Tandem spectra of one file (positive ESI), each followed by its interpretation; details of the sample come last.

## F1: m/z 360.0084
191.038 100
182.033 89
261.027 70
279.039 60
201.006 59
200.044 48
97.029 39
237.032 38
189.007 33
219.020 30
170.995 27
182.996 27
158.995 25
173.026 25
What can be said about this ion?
Low-mass fragments fit 97.029 C5H5O2+. No confident formula. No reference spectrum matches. Elutes at 0.2 min.

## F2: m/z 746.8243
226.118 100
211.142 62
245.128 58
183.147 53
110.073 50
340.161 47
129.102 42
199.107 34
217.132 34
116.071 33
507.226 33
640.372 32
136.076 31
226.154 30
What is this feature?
Low-mass fragments fit 136.076 C8H10NO+, 116.071 C5H10NO2+. Commonly read as 136.076 (tyrosine immonium), though other structures fit. No confident formula. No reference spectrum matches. Elutes at 4.7 min.

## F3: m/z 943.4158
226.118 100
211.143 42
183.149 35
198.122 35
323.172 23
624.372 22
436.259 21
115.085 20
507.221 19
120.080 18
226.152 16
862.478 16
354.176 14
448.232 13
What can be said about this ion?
Low-mass fragments fit 120.080 C8H10N+. Commonly read as 120.080 (phenylalanine immonium), though other structures fit. No confident formula. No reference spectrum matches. Elutes at 5.0 min.

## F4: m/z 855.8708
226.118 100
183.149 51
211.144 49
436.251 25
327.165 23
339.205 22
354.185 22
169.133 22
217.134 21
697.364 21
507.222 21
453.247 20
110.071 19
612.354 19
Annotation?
Low-mass fragments fit 110.071 C5H8N3+. Commonly read as 110.071 (histidine immonium), though other structures fit. No confident formula. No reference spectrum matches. Elutes at 5.2 min.

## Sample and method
Organism: Homo sapiens
Mass spectrometer: maXis
Sample: extract: methanol-water (4:1); method: positive ESI, C18 RP-UPLC, maXis Impact, 5 uL injection; clinical group: healthy; material: breast milk
Accession: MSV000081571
